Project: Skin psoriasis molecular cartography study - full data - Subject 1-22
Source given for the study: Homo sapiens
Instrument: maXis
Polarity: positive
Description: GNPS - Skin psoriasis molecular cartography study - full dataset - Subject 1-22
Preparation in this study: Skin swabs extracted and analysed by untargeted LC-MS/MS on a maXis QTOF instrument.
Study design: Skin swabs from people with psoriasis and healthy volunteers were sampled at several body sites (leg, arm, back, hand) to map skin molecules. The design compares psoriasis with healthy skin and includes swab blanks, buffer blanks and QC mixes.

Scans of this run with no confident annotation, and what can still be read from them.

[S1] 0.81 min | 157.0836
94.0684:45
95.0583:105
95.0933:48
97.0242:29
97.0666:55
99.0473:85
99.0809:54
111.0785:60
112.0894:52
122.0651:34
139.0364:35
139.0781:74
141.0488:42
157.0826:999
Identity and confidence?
Tentative composition C6H14NaO3+. This scan alone may not settle the call.

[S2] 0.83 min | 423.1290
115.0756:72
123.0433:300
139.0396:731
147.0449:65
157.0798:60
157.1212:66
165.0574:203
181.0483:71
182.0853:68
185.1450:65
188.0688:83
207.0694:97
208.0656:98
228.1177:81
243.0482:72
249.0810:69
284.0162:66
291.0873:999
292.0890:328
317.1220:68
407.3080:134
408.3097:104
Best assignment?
Assigned ions: 291.0873 C15H15O6+, 139.0396 C7H7O3+, 123.0433 C7H7O2+. Tentatively Oc1ccc(C2Oc3cc(OC4OCC(O)C(O)C4O)cc(O)c3CC2O)cc1O or a related isomer (C20H22O10, [M+H]+). Likely class: Flavonoids.
Candidates for C20H22O10 [M+H]+, with the chance of each: Oc1ccc(C2Oc3cc(OC4OCC(O)C(O)C4O)cc(O)c3CC2O)cc1O (20%) | OCC1OC(Oc2cc(O)c3c(c2)OC(c2ccc(O)c(O)c2)C(O)C3)C(O)C1O (16%) | OCC1OC(OC2Cc3c(O)cc(O)cc3OC2c2ccc(O)c(O)c2)C(O)C1O (5%) | other (59%)

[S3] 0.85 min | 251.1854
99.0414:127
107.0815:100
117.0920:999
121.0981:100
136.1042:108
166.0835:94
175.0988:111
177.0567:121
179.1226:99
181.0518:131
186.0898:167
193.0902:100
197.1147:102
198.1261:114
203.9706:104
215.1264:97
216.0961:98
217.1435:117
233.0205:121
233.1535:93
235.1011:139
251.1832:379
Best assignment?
Candidate ion formulas, none certain: C12H27O5+, score 0.08. Low-mass fragments fit 117.0920 C6H13O2+.

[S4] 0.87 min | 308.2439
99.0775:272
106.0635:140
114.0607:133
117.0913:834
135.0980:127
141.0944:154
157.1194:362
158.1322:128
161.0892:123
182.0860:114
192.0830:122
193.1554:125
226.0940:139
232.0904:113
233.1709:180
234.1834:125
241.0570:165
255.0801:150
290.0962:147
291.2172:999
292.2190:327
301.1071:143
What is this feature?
Neutral losses: NH3 to 291.2172. Low-mass fragments fit 117.0913 C6H13O2+.

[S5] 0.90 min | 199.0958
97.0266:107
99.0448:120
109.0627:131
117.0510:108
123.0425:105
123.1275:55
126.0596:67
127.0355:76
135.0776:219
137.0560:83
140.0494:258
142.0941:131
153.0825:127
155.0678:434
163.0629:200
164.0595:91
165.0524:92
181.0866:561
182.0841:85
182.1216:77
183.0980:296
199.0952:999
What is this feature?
Fragment formulas: 181.0866 C10H13O3+, 99.0448 C5H7O2+. Tentative composition C10H15O4+.

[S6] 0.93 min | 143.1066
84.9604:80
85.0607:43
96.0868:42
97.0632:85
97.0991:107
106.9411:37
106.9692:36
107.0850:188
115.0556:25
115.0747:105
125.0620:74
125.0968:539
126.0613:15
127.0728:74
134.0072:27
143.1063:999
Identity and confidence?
Ion C8H15O2+, likely [M+H]+ of C8H14O2; structure open. This scan alone may not settle the call.
Candidates for C8H14O2 [M+H]+, with the chance of each: gamma-Octanolactone, CCCCC1CCC(=O)O1 (19%) | CCCC1CCCC(=O)O1 (7%) | other (74%)

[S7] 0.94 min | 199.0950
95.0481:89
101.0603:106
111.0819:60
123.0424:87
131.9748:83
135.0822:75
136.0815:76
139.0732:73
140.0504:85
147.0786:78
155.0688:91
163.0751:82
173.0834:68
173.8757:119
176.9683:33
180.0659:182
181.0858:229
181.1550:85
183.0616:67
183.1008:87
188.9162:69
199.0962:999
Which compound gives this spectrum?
The ion is C10H15O4+. This scan alone may not settle the call.

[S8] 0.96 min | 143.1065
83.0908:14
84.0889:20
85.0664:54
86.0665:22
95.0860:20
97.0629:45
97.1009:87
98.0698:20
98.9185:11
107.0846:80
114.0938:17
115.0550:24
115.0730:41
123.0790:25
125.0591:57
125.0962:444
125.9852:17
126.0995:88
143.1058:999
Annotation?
Ion C8H15O2+, likely [M+H]+ of C8H14O2; structure open. This scan alone may not settle the call.

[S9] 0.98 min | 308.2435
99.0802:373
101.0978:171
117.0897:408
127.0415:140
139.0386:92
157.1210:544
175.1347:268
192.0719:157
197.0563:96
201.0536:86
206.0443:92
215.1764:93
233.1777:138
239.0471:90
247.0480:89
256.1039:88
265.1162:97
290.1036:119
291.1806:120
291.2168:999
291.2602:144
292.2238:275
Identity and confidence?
Candidate ion formulas, none certain: C15H34NO5+, score 0.76. If C15H34NO5+: main product ions: 291.2168 C15H31O5+, 157.1210 C9H17O2+, 117.0897 C6H13O2+, 99.0802 C6H11O+. Neutral losses: NH3 to 291.2168.

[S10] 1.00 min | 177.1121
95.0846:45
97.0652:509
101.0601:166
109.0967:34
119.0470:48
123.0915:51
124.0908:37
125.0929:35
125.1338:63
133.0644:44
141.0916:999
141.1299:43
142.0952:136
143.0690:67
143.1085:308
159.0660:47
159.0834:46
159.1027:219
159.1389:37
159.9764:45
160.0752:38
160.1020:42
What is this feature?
Ion C8H17O4+, likely [M+H]+ of C8H16O4; structure open. This scan alone may not settle the call.

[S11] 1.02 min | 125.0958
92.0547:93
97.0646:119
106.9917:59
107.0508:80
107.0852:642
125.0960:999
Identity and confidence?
Fragment formulas: 107.0852 C8H11+, 97.0646 C6H9O+. Ion C8H13O+, likely [M+H]+ of C8H12O; structure open.
Candidates for C8H12O [M+H]+, with the chance of each: 2-butylfuran, CCCCc1ccco1 (32%) | other (68%)

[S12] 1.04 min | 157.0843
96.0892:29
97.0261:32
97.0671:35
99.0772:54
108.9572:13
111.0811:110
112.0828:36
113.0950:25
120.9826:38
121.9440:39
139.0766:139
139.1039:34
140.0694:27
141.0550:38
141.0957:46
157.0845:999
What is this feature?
Tentative composition C6H14NaO3+. This scan alone may not settle the call.

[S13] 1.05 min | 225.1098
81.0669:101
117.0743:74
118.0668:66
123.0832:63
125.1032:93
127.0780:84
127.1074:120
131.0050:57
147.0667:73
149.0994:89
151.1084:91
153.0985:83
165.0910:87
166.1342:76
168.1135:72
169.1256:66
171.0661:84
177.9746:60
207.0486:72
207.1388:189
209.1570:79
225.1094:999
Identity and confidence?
Tentative composition C10H18NaO4+. This scan alone may not settle the call.

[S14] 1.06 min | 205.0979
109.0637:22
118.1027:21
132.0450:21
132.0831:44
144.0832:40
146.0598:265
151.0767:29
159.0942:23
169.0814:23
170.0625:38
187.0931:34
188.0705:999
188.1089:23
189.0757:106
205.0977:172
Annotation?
Tentatively Tryptophan, NC(Cc1c[nH]c2ccccc12)C(=O)O (C11H12N2O2, [M+H]+). This scan alone may not settle the call.
Candidates for C11H12N2O2 [M+H]+, with the chance of each: Tryptophan, NC(Cc1c[nH]c2ccccc12)C(=O)O (64%) | other (36%)

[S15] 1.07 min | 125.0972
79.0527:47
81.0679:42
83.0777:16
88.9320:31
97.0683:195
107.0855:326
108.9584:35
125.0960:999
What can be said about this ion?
Neutral losses: H2O to 107.0855. Low-mass fragments fit 107.0855 C8H11+.
